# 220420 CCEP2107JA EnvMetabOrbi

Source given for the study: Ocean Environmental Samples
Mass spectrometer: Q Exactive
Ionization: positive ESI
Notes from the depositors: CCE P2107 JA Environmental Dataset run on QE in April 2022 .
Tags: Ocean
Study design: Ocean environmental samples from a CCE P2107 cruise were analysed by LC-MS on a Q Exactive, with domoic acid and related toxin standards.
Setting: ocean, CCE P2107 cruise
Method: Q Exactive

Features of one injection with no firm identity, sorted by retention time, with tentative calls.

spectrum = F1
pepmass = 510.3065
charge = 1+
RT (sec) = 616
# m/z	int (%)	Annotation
81.0701	14	C6H9+
85.0286	19	C4H5O2+
95.0856	20	C7H11+
107.0858	14	C8H11+
113.0234	21	C5H5O3+
119.0859	18	C9H11+
131.0857	40	C10H11+
145.1014	24	C11H13+
149.0963	63	C10H13O+
155.0340	56	C7H7O4+
163.1120	28	C11H15O+
167.1069	45	C10H15O2+
173.0447	24	C7H9O5+
181.0861	17	C10H13O3+
183.1170	14	C14H15+
191.1068	34	C12H15O2+
205.1227	21	C13H17O2+
209.1171	20	C12H17O3+
211.2058	14	C14H27O+
223.1330	100	C13H19O3+
241.1435	31	C13H21O4+
285.2427	69	C17H33O3+
$$$$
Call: Best ion formula, uncertain: C27H44NO8+.

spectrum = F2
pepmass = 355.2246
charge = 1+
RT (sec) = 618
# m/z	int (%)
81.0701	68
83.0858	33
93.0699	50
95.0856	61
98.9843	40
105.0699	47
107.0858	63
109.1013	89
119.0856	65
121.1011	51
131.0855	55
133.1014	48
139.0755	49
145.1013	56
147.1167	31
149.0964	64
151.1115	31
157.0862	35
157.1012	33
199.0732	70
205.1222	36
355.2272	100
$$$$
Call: Tentative formulas, best first: C16H36O6P+ (score 0.71, explains 100%); C21H32NaO3+ (score 0.25, explains 100%). If right, neutral C16H35O6P, [M+H]+. Under C16H36O6P+: peaks explained: 205.1222 C13H17O2+, 199.0732 C6H16O5P+, 157.1012 C12H13+, 157.0862 C8H13O3+, 151.1115 C10H15O+, 149.0964 C10H13O+, 147.1167 C11H15+, 145.1013 C11H13+, 139.0755 C8H11O2+, 133.1014 C10H13+, 131.0855 C10H11+, 121.1011 C9H13+, 119.0856 C9H11+, 109.1013 C8H13+, 107.0858 C8H11+, 105.0699 C8H9+, 98.9843 H4O4P+, 95.0856 C7H11+, 93.0699 C7H9+, 83.0858 C6H11+, 81.0701 C6H9+. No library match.

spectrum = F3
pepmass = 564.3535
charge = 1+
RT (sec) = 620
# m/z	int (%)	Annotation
91.0543	57	C7H7+
93.0700	80	C7H9+
105.0700	51	C8H9+
107.0856	59	C8H11+
117.0700	70	C9H9+
129.0699	65	C10H9+
131.0856	100	C10H11+
133.1013	53	C10H13+
143.0856	66	C11H11+
145.1013	72	C11H13+
149.0962	54	C10H13O+
157.1014	51	C12H13+
169.1013	78	C13H13+
171.1169	51	C13H15+
181.0860	45	C10H13O3+
183.1169	62	C14H15+
185.0962	45	C13H13O+
187.1118	44	C13H15O+
197.1326	47	C15H17+
229.1227	50	C15H17O2+
281.1902	58	C20H25O+
299.2012	51	C20H27O2+
$$$$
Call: Best ion formula, uncertain: C31H50NO8+.

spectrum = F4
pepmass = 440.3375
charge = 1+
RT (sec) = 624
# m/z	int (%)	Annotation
81.0701	22	C6H9+
93.0700	25	C7H9+
95.0857	23	C7H11+
97.0650	23	C6H9O+
99.0442	100	C5H7O2+
105.0700	19	C8H9+
107.0855	33	C8H11+
109.1013	25	C8H13+
119.0858	20	C9H11+
121.1013	38	C9H13+
123.0806	21	C8H11O+
131.0856	21	C10H11+
133.1012	26	C10H13+
145.1012	19	C11H13+
149.0963	25	C10H13O+
151.1116	21	C10H15O+
159.1172	16	C12H15+
163.1120	18	C11H15O+
169.1009	16	C13H13+
181.1225	24	C11H17O2+
187.1120	21	C13H15O+
331.2270	33
$$$$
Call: Ion C25H46NO5+, likely [M+NH4]+ of C25H42O5; structure open.

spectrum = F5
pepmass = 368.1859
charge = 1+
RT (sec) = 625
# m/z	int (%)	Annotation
81.0702	4	C6H9+
91.0543	2	C7H7+
93.0699	3	C7H9+
95.0856	4	C7H11+
107.0858	3	C8H11+
109.1013	4	C8H13+
119.0856	3	C9H11+
121.1015	3	C9H13+
131.0855	3	C10H11+
133.1015	3	C10H13+
141.1274	3	C9H17O+
145.1007	2	C11H13+
147.1171	2	C11H15+
226.0865	39	C14H12NO2+
238.0867	4	C15H12NO2+
294.1491	35	C19H20NO2+ loss of C3H6O2
298.1078	3	C17H16NO4+ loss of C5H10
308.1655	4	C20H22NO2+ loss of C2H4O2
333.2787	8
336.1597	11	C21H22NO3+ loss of CH4O
351.2879	2
368.1862	100	C22H26NO4+ precursor
$$$$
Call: Ion C22H26NO4+, likely [M+H]+ of C22H25NO4; structure open.

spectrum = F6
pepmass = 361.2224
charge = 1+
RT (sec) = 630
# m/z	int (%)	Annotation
79.0544	18	C6H7+
81.0701	40	C6H9+
91.0543	32	C7H7+
93.0700	17	C7H9+
97.0649	67	C6H9O+
105.0700	22	C8H9+
107.0493	22	C7H7O+
107.0856	15	C8H11+
109.0649	18	C7H9O+
117.0699	24	C9H9+
119.0855	19	C9H11+
123.0804	16	C8H11O+
129.0183	100	C5H5O4+
131.0855	22	C10H11+
133.1012	18	C10H13+
143.0858	17	C11H11+
145.0650	21	C10H9O+
145.1014	17	C11H13+
149.0963	29	C10H13O+
185.0808	40	C9H13O4+
199.1120	19
329.2107	19
$$$$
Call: [M+H]+ of C18H32O7; a weak lead is Tributyl citrate, CCCCOC(=O)CC(O)(CC(=O)OCCCC)C(=O)OCCCC or something close to it. A better scan would help confirm this.

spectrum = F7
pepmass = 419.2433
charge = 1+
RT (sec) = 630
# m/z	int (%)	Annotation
81.0700	4
91.0544	4
93.0700	8	C7H9+
105.0700	5	C8H9+
107.0857	4	C8H11+
109.0650	9	C7H9O+
121.1012	4	C9H13+
131.0855	5	C10H11+
133.1013	8	C10H13+
135.0805	15	C9H11O+
139.0754	34	C8H11O2+
149.0962	27	C10H13O+
151.1119	29	C10H15O+
153.0912	9	C9H13O2+
167.0705	17	C9H11O3+
175.1119	5	C12H15O+
177.0912	5	C11H13O2+
181.0860	100	C10H13O3+
193.1224	16	C12H17O2+
195.1017	29	C11H15O3+
209.1173	73	C12H17O3+
387.2149	3
$$$$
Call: Ion C24H35O6+, likely [M+H]+ of C24H34O6; structure open.

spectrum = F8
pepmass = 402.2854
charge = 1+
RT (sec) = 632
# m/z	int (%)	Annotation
81.0701	8	C6H9+
93.0700	7	C7H9+
95.0856	14	C7H11+
97.0650	7	C6H9O+
99.0441	13	C5H7O2+
107.0856	8	C8H11+
109.0649	24	C7H9O+
119.0856	6	C9H11+
121.1013	7	C9H13+
125.0598	7	C7H9O2+
133.1013	7	C10H13+
135.1169	6	C10H15+
141.0911	87	C8H13O2+
147.1170	7	C11H15+
149.1327	6	C11H17+
169.1225	56	C10H17O2+
219.1743	7	C15H23O+
237.1487	38
247.1693	8
265.1801	100
269.1754	6	C15H25O4+
297.2063	14	C17H29O4+
$$$$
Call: Ion C21H40NO6+, likely [M+NH4]+ of C21H36O6; structure open.

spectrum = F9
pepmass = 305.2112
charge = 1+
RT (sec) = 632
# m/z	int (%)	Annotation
79.0545	9	C6H7+
81.0701	15	C6H9+
85.1013	44	C6H13+
89.0598	100
91.0543	8	C7H7+
93.0699	12	C7H9+
95.0856	9	C7H11+
97.0649	10	C6H9O+
107.0703	29	C4H11O3+
107.0855	10	C8H11+
109.0650	13	C7H9O+
119.0858	9	C9H11+
121.1013	10	C9H13+
131.0856	27	C10H11+
133.0861	13
145.1013	18	C11H13+
149.0963	24	C10H13O+
151.0966	25
163.1118	10	C11H15O+
191.1067	8	C12H15O2+
223.1331	13	C13H19O3+ loss of C6H10
273.1849	10	C18H25O2+ loss of CH4O
$$$$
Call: Ion C19H29O3+, likely [M+H]+ of C19H28O3; structure open.

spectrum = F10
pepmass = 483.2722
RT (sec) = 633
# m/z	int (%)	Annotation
81.0701	10	C6H9+
121.1012	12	C9H13+
131.0856	20	C10H11+
132.0889	12
145.1012	14	C11H13+
146.1046	9
149.0962	68	C10H13O+
150.0995	39
155.0104	14	C3H8O5P+
163.1118	20	C11H15O+
164.1152	14
167.1068	64	C10H15O2+
168.1101	38
191.1067	28	C12H15O2+
192.1100	22
205.1223	10	C13H17O2+
206.1258	9
223.1330	59	C13H19O3+
224.1364	55
241.1435	37	C13H21O4+
242.1470	35
311.2582	100	C19H35O3+
$$$$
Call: Ion C22H44O9P+, likely [M+H]+ of C22H43O9P; structure open. Class: Glycerophospholipids.

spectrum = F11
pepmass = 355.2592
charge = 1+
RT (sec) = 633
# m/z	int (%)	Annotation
91.0543	4
95.0856	3
105.0700	3
107.0856	11	C8H11+
109.1014	3
119.0857	4
129.0700	5	C10H9+
131.0856	3
134.0965	5	C9H12N+
135.0805	8	C9H11O+
145.1012	3
152.1071	9	C9H14NO+
153.0911	6	C9H13O2+
162.0914	14	C10H12NO+
180.1021	54	C10H14NO2+
190.0860	3
198.1126	5	C10H16NO3+
207.1175	7
208.0970	100
226.1077	40	C11H16NO4+
264.1599	10
281.1535	4
$$$$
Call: Ion C19H35N2O4+, likely [M+NH4]+ of C19H31NO4; structure open.

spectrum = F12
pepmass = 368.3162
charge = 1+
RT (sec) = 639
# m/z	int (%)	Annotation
79.0545	22	C6H7+
81.0701	86	C6H9+
83.0857	28	C6H11+
93.0700	39	C7H9+
95.0856	79	C7H11+
105.0701	25	C8H9+
107.0856	35	C8H11+
109.1013	40	C8H13+
119.0857	30	C9H11+
121.1013	32	C9H13+
123.1170	22	C9H15+
133.1014	29	C10H13+
135.1170	25	C10H15+
141.1275	27	C9H17O+
147.1169	23	C11H15+
175.1483	44	C13H19+
193.1589	41	C13H21O+
211.1690	30	C13H23O2+
220.1205	33
226.1803	29	C13H24NO2+
228.1962	29	C13H26NO2+
333.2790	100	C22H37O2+ loss of H2O + NH3
$$$$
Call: Tentatively the lipid FA 20:1 amide of glycine (C22H41NO3, [M+H]+).

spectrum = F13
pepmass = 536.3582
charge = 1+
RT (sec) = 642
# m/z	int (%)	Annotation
79.0545	51	C6H7+
81.0701	66	C6H9+
91.0545	50	C7H7+
93.0699	60	C7H9+
105.0700	63	C8H9+
117.0699	58	C9H9+
119.0856	73	C9H11+
131.0858	88	C10H11+
133.1013	92	C10H13+
143.0857	69	C11H11+
145.1015	62	C11H13+
147.0807	69	C10H11O+
147.1171	66	C11H15+
151.1120	64	C10H15O+
157.1013	51	C12H13+
161.0961	62	C11H13O+
185.1328	64	C14H17+
199.1484	66	C15H19+
227.1433	100	C16H19O+
245.1537	89	C16H21O2+
259.1693	50	C17H23O2+
277.1799	63	C17H25O3+
$$$$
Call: Best ion formula, uncertain: C30H50NO7+.

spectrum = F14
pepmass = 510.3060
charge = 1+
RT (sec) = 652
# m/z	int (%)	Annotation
91.8912	4
105.0699	4	C8H9+
119.0858	5	C9H11+
121.1019	5	C9H13+
123.0163	3
123.1173	4
131.0856	26	C10H11+
135.0810	6	C9H11O+
145.1013	17	C11H13+
147.1163	4	C11H15+
149.0963	41	C10H13O+
154.8808	4
163.1123	12	C11H15O+
167.1069	36	C10H15O2+
173.0974	4
191.1066	21	C12H15O2+
205.1226	17	C13H17O2+
209.1167	8	C12H17O3+
223.1330	100	C13H19O3+
227.1282	6	C12H19O4+
241.1429	29	C13H21O4+
269.1382	40	C14H21O5+
$$$$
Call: Best ion formula, uncertain: C27H44NO8+.

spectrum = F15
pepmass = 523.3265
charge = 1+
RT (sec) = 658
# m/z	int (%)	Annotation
81.0700	7	C6H9+
83.0494	11	C5H7O+
95.0492	7	C6H7O+
109.1010	17	C8H13+
127.0755	12	C7H11O2+
149.0961	9	C10H13O+
155.0704	9	C8H11O3+
245.1541	10	C16H21O2+
299.2008	12	C20H27O2+
315.9738	7
327.1958	7
345.1717	6
365.2115	14
371.2226	6
383.2212	15
401.2308	6
419.2590	8	C28H35O3+
423.2509	8
427.2842	15	C27H39O4+ loss of C2H8O4
437.2694	44	C28H37O4+ loss of CH10O4
455.2797	100	C28H39O5+ loss of CH8O3
473.2907	30	C28H41O6+ loss of CH6O2
$$$$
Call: Ion C29H47O8+, likely [M+H]+ of C29H46O8; structure open.

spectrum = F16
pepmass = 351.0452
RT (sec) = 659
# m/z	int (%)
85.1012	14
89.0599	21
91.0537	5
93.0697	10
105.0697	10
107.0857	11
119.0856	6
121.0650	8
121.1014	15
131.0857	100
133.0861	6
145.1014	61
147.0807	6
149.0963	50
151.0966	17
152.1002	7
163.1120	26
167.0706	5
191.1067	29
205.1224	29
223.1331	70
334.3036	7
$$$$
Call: Fragments with one fitting formula: 149.0963 C10H13O+, 145.1014 C11H13+, 133.0861 C6H13O3+, 131.0857 C10H11+, 121.1014 C9H13+, 121.0650 C8H9O+, 119.0856 C9H11+, 107.0857 C8H11+, 105.0697 C8H9+, 93.0697 C7H9+, 89.0599 C4H9O2+, 85.1012 C6H13+. No confident formula. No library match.

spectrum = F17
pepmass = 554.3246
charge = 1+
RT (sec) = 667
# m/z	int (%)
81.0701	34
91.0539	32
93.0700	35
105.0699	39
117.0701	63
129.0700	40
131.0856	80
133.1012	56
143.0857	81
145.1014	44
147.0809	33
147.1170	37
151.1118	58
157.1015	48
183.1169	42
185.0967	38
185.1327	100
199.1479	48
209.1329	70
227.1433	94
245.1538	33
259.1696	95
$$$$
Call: Tentative formulas, best first: C29H49NO7P+ (score 0.68, explains 100%). If right, neutral C29H48NO7P, [M+H]+. Under C29H49NO7P+: fragments: 259.1696 C17H23O2+, 245.1538 C16H21O2+, 227.1433 C16H19O+, 209.1329 C16H17+, 199.1479 C15H19+, 185.1327 C14H17+, 185.0967 C13H13O+, 183.1169 C14H15+, 157.1015 C12H13+, 151.1118 C10H15O+, 147.1170 C11H15+, 147.0809 C10H11O+, 145.1014 C11H13+, 143.0857 C11H11+, 133.1012 C10H13+, 131.0856 C10H11+, 129.0700 C10H9+, 117.0701 C9H9+, 105.0699 C8H9+, 93.0700 C7H9+, 91.0539 C7H7+, 81.0701 C6H9+. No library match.

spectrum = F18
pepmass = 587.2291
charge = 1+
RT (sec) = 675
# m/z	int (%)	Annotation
91.8935	3
182.1407	3
455.2249	11	C33H29NO+•
481.2005	4	C31H29O5+
482.2107	6
483.2183	10
484.2297	4
496.1918	4	C34H26NO3+ loss of CH5N3O2
511.2175	16
527.2079	8	C33H27N4O3+ loss of C2H4O2
543.2369	10
587.2289	100	C35H31N4O5+ precursor
$$$$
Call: Ion C35H31N4O5+, likely [M+H]+ of C35H30N4O5; structure open. Class: Tetrapyrroles and derivatives.
Candidates for C35H30N4O5 [M+H]+, with the chance of each: C=CC1=C(C)c2cc3[nH]c(c(C=CC(=O)O)c3C)c3c4nc(cc5[nH]c(cc1n2)c(C)c5C=C)C(C)=C4C(=O)C3C(=O)OC 44% | other 56%

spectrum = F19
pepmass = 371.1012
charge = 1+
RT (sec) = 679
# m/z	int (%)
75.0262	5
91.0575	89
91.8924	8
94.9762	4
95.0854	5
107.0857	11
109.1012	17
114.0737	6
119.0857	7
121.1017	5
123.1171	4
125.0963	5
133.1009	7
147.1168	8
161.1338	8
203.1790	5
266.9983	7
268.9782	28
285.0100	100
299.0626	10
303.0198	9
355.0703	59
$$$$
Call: Fragments with one fitting formula: 147.1168 C11H15+, 133.1009 C10H13+, 125.0963 C8H13O+, 119.0857 C9H11+, 109.1012 C8H13+, 107.0857 C8H11+. No confident formula. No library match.

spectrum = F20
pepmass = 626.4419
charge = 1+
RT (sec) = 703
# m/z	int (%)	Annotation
79.0545	14	C6H7+
81.0700	8	C6H9+
91.0542	14	C7H7+
93.0700	16	C7H9+
95.0855	10	C7H11+
105.0698	10	C8H9+
107.0854	8	C8H11+
117.0700	11	C9H9+
119.0856	9	C9H11+
121.1012	5	C9H13+
129.0700	5	C10H9+
131.0854	9	C10H11+
133.1013	5	C10H13+
143.0856	5	C11H11+
145.1015	6	C11H13+
159.1172	3
173.1329	3
316.0243	4
316.0710	5
316.1043	5
325.1679	3
385.2742	100	C25H37O3+
$$$$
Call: Best ion formula, uncertain: C38H60NO6+.

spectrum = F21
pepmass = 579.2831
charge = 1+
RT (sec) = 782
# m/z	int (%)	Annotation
79.0024	3
115.0371	3
176.9936	4
195.0027	12
230.9944	4
315.9578	3
316.0074	6
341.0459	4
353.2665	100	C19H38NaO4+
561.2611	5
579.2797	18	C25H48NaO11S+ precursor
$$$$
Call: Tentatively the lipid SQMG 16:0 (C25H48O11S, [M+Na]+).
